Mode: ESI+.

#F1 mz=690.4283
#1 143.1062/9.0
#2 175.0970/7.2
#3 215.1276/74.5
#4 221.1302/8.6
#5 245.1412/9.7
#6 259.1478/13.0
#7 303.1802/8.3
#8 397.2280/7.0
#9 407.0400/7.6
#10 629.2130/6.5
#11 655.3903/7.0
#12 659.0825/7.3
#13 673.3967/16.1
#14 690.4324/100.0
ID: Unknown. Retention time: 4.0 min.

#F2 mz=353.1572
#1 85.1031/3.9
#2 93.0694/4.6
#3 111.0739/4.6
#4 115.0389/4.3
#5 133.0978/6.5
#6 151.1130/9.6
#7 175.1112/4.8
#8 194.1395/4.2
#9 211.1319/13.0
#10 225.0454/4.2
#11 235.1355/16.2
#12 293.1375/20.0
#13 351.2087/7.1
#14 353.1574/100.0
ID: Best ion formula, uncertain: C16H26NaO7+. Retention time: 4.3 min.

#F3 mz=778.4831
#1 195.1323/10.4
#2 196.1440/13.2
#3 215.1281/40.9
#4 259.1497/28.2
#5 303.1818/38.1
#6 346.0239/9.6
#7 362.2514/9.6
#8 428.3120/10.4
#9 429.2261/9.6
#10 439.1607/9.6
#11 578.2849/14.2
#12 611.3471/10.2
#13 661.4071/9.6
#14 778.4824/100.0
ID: Best ion formula, uncertain: C35H72NO17+. This scan alone may not settle the call. Retention time: 4.1 min.

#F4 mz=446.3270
#1 120.0888/4.0
#2 128.0693/6.2
#3 149.1292/2.8
#4 161.1334/4.1
#5 173.1363/3.5
#6 213.1691/3.8
#7 222.1774/2.9
#8 274.1796/3.2
#9 307.2738/3.0
#10 428.3163/100.0 <C27H42NO3+ loss of H2O>
#11 429.3161/33.6
#12 430.3343/24.8
#13 431.3380/7.3
#14 446.3266/12.0 <C27H44NO4+ precursor>
ID: The ion is C27H44NO4+. This scan alone may not settle the call. (p = 0.94). Retention time: 4.0 min.

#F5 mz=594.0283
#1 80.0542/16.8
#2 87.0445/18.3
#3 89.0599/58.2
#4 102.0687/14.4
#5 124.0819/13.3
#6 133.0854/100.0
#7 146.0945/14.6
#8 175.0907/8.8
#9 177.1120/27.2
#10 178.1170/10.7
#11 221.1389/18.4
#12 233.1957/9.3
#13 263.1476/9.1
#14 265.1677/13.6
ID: Low-mass fragments fit 89.0599 C4H9O2+, 87.0445 C4H7O2+. Often a marker: 89.0599 (polyethylene glycol unit); isomers are possible. Retention time: 4.0 min.

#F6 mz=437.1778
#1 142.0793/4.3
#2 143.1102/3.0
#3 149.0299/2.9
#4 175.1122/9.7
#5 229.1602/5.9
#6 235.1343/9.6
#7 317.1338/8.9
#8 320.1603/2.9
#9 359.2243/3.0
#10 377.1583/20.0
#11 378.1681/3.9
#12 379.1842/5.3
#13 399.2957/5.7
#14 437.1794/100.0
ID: The ion is C20H30NaO9+. Retention time: 4.3 min.

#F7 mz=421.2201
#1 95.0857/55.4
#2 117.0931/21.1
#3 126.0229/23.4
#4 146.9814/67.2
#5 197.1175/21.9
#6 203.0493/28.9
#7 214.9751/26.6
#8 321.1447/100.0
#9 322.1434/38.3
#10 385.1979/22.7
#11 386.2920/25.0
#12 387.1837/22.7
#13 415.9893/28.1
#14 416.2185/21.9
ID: Mass differences fit 2 H2O to 385.1979. Low-mass fragments fit 95.0857 C7H11+. Retention time: 4.2 min.

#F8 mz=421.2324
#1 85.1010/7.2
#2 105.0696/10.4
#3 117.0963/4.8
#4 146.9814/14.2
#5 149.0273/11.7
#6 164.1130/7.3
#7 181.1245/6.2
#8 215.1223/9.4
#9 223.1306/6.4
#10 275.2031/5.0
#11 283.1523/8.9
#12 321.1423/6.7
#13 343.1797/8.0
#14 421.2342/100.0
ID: Best ion formula, uncertain: C18H39NaO7P+. Another ion of the same compound would help confirm this. Retention time: 4.1 min.

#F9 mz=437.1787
#1 119.0865/6.0
#2 147.0818/3.2
#3 157.1035/3.3
#4 175.1110/12.0 <C12H15O+>
#5 235.1317/7.3 <C14H19O3+>
#6 317.1352/5.2 <C16H22NaO5+ loss of C4H8O4>
#7 321.1392/7.4
#8 363.2699/3.0
#9 377.1582/24.1
#10 381.2799/4.8
#11 383.2933/3.3
#12 435.2130/3.9
#13 435.2799/3.6
#14 437.1786/100.0 <C20H30NaO9+ precursor>
ID: Best ion formula, uncertain: C20H30NaO9+. (p = 0.83). Retention time: 4.3 min.

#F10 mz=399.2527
#1 101.0952/47.6 <C6H13O+>
#2 115.0811/8.0
#3 115.9582/10.5
#4 133.9702/13.2
#5 143.0110/10.5 <C2H8O5P+>
#6 150.1104/9.9
#7 199.0729/59.6 <C6H16O5P+>
#8 299.1601/100.0 <C12H28O6P+ loss of C6H12O>
#9 300.1673/17.3
#10 336.9850/10.9
#11 377.0032/24.3
#12 397.1733/9.1
#13 397.2989/8.5
#14 399.2487/79.6 <C18H40O7P+ precursor>
ID: Tentatively Tri(butoxyethyl)phosphate, CCCCOCCOP(=O)(OCCOCCCC)OCCOCCCC (C18H39O7P, [M+H]+). Class: Organic phosphoric acids and derivatives. (p = 0.57). Retention time: 4.2 min.
Possible structures for C18H39O7P [M+H]+ (probability): Tri(butoxyethyl)phosphate, CCCCOCCOP(=O)(OCCOCCCC)OCCOCCCC: 0.63; other: 0.37

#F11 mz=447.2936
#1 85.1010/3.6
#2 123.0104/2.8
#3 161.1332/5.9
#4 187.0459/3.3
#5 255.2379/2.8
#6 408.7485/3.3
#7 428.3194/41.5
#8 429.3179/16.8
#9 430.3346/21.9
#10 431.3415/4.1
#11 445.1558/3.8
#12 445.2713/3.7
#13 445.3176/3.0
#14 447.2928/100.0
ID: Best ion formula, uncertain: C21H44NaO8+. Another ion of the same compound would help confirm this. Retention time: 4.1 min.

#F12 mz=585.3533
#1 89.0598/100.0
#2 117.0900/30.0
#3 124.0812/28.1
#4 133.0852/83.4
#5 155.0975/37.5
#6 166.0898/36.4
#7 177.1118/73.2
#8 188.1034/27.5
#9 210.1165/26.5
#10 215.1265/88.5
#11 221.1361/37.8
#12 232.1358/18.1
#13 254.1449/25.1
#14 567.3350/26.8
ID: Low-mass fragments fit 89.0598 C4H9O2+. Often a marker: 89.0598 (polyethylene glycol unit); isomers are possible. Retention time: 4.0 min.

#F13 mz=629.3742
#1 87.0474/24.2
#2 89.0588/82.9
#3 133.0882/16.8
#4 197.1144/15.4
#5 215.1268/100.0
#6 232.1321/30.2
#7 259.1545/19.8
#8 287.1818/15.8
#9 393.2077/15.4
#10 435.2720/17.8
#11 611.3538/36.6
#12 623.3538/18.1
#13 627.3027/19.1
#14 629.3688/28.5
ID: Best ion formula, uncertain: C29H57O14+. This scan alone may not settle the call. Retention time: 4.0 min.

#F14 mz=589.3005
#1 87.0436/16.8 <C4H7O2+>
#2 89.0605/34.6
#3 91.0747/10.0 <C4H11O2+>
#4 133.0855/21.2
#5 199.1310/33.7
#6 221.1393/10.3
#7 243.1549/10.3
#8 265.1535/12.7 <C14H21N2O3+>
#9 349.2055/10.3 <C14H29N4O6+>
#10 464.2108/14.9 <C30H28N2O3+•>
#11 465.2274/21.0 <C28H33O6+ loss of C5H8N4>
#12 586.3854/21.7
#13 587.2700/17.6
#14 589.2999/100.0 <C33H41N4O6+ precursor>
ID: Best ion formula, uncertain: C33H41N4O6+. Class: Tetrapyrroles and derivatives. This scan alone may not settle the call. (p = 0.85). Retention time: 4.2 min.

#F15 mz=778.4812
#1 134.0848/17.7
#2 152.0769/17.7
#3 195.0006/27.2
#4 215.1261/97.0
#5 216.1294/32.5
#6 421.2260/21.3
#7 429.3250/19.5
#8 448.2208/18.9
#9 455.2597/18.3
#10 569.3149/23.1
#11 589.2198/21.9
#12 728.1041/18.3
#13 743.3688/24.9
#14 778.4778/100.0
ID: The ion is C35H72NO17+. This scan alone may not settle the call. Retention time: 4.1 min.

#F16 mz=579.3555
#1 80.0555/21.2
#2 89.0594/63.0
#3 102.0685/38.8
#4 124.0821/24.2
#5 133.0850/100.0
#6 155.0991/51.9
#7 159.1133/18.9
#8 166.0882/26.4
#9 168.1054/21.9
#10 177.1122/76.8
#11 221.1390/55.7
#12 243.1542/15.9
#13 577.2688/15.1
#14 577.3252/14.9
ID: Best ion formula, uncertain: C32H51O9+. This scan alone may not settle the call. Retention time: 4.0 min.

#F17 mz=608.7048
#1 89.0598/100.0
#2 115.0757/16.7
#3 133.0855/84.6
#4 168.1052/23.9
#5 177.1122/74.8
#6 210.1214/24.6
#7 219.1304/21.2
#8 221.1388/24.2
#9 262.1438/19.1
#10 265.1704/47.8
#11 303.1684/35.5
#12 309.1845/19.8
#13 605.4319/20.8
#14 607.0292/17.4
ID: Low-mass fragments fit 115.0757 C6H11O2+, 89.0598 C4H9O2+. Often a marker: 89.0598 (polyethylene glycol unit); isomers are possible. Retention time: 4.0 min.

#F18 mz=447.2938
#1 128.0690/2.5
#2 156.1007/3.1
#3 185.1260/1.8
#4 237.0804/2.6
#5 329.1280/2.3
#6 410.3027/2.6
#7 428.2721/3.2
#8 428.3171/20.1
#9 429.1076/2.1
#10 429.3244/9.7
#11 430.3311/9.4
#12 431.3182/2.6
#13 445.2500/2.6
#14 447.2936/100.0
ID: No confident match or formula. Retention time: 4.1 min.

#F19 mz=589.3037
#1 121.0980/9.6
#2 133.0851/12.2
#3 333.1851/14.9 <C23H25O2+>
#4 346.1906/13.5 <C22H24N3O+>
#5 347.1939/12.7
#6 348.2128/12.9 <C15H30N3O6+>
#7 406.2191/8.5
#8 464.2164/64.6 <C26H30N3O5+ loss of C7H11NO>
#9 465.2293/43.3 <C31H31NO3+•>
#10 466.2313/9.8
#11 503.0290/9.1
#12 586.3687/9.1
#13 587.2852/8.8
#14 589.3043/100.0 <C33H41N4O6+ precursor>
ID: Likely formula C33H40N4O6 ([M+H]+, ion C33H41N4O6+). This scan alone may not settle the call. (p = 0.74). Retention time: 4.2 min.
Possible structures for C33H40N4O6 [M+H]+ (probability): C=CC1=C(C)C(CC2=NC(=Cc3[nH]c(CC4NC(=O)C(C)=C4CC)c(C)c3CCC(=O)O)C(CCC(=O)O)=C2C)NC1=O: 0.27; CCC1=C(C)C(C=c2[nH]c(=Cc3[nH]c(CC4NC(=O)C(C)=C4CC)c(C)c3CCC(=O)O)c(CCC(=O)O)c2C)=NC1=O: 0.04; CCC1=C(C)C(=O)N=C1C=c1[nH]c(=Cc2[nH]c(CC3NC(=O)C(CC)=C3C)c(C)c2CCC(=O)O)c(CCC(=O)O)c1C: 0.03; other: 0.66

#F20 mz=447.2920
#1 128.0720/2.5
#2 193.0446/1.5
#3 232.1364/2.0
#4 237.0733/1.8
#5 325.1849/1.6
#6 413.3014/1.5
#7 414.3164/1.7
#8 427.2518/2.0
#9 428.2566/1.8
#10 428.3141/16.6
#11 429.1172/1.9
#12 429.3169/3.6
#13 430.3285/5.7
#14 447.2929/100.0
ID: Best ion formula, uncertain: C21H44NaO8+. Another ion of the same compound would help confirm this. Retention time: 4.1 min.

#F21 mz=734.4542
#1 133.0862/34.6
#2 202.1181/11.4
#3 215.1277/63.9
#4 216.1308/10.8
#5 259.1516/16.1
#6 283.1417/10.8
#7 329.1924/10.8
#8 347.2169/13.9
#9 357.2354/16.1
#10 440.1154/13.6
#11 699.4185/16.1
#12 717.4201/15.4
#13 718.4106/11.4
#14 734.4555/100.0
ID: The ion is C33H68NO16+. This scan alone may not settle the call. Retention time: 4.0 min.

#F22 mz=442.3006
#1 143.1066/100.0 <C8H15O2+>
#2 145.1190/8.3
#3 147.1131/7.4
#4 177.1120/10.9 <C8H17O4+>
#5 198.9671/8.7
#6 221.1437/8.5
#7 259.1363/7.6
#8 290.9217/9.1
#9 296.1049/9.1
#10 315.1513/8.9
#11 425.2728/32.5 <C20H41O9+ loss of NH3>
#12 426.2762/9.8
#13 440.4832/8.1
#14 442.3044/20.7 <C20H44NO9+ precursor>
ID: Best ion formula, uncertain: C20H44NO9+. (p = 0.58). Retention time: 4.3 min.

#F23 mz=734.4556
#1 133.0874/9.0
#2 144.0820/6.4
#3 177.1100/6.1
#4 179.1060/6.8 <C11H15O2+>
#5 199.1218/7.1
#6 215.1279/36.4 <C11H19O4+>
#7 259.1547/13.9 <C13H23O5+>
#8 321.1216/6.0 <C16H19NO6+•>
#9 391.2338/8.2
#10 403.1394/7.0 <C21H23O8+>
#11 556.1282/6.0
#12 699.4136/8.9 <C33H63O15+ loss of H2O + NH3>
#13 717.4397/6.3
#14 734.4484/100.0 <C33H68NO16+ precursor>
ID: Best ion formula, uncertain: C33H68NO16+. This scan alone may not settle the call. (p = 0.90). Retention time: 4.1 min.

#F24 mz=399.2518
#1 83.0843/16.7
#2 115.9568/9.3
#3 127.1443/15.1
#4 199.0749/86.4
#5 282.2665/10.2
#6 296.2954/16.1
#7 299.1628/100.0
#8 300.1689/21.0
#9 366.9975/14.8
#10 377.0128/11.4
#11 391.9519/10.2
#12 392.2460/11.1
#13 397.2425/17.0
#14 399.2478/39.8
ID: Tentatively Tri(butoxyethyl)phosphate, CCCCOCCOP(=O)(OCCOCCCC)OCCOCCCC (C18H39O7P, [M+H]+). Retention time: 4.1 min.

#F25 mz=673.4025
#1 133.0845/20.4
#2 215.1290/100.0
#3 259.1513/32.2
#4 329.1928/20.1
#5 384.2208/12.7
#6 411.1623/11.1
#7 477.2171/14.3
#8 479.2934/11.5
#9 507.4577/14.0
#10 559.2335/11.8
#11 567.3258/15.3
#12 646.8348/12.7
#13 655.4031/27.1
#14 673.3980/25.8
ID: Best ion formula, uncertain: C31H61O15+. This scan alone may not settle the call. Retention time: 4.0 min.

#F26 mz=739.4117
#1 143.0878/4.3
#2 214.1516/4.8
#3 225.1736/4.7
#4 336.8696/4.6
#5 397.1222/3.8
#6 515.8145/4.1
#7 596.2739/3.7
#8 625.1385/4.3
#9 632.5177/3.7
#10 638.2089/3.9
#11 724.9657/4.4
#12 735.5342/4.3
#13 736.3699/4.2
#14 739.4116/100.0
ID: Best ion formula, uncertain: C33H64NaO16+. Another ion of the same compound would help confirm this. Retention time: 4.1 min.

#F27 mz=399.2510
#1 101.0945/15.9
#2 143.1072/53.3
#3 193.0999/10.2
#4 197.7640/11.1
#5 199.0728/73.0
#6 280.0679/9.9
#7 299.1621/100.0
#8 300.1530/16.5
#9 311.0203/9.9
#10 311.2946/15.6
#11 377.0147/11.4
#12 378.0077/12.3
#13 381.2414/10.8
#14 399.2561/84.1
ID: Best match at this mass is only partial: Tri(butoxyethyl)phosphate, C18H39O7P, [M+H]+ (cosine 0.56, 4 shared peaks). Formula candidates: C18H40O7P+ (39% of fragment height). The first would be C18H39O7P as [M+H]+. If C18H40O7P+: peaks explained: 381.2414 C18H38O6P+, 299.1621 C12H28O6P+, 199.0728 C6H16O5P+, 143.1072 C8H15O2+. Mass differences fit H2O to 381.2414. Retention time: 4.2 min.

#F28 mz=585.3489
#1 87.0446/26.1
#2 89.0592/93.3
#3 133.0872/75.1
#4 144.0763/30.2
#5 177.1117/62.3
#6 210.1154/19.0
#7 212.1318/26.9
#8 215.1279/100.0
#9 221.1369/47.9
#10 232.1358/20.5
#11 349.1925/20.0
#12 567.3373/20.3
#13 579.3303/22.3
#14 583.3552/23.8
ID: Best ion formula, uncertain: C27H53O13+. This scan alone may not settle the call. Retention time: 4.0 min.

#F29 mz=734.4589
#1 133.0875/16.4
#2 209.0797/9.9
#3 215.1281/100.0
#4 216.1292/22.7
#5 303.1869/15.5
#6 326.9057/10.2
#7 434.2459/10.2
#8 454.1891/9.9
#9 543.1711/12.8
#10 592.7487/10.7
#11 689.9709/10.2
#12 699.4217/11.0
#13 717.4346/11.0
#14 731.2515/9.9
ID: Mass differences fit H2O + NH3 to 699.4217. Retention time: 4.1 min.

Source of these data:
Organism or sample type: Homo sapiens
Mass spectrometer: maXis
Study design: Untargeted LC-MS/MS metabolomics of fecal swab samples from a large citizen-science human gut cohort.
Material: feces
Clinical group: unhealthy (not otherwise specified)
Extract: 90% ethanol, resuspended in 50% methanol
Title: AmericanGut3K dataset
Tags: Fecal
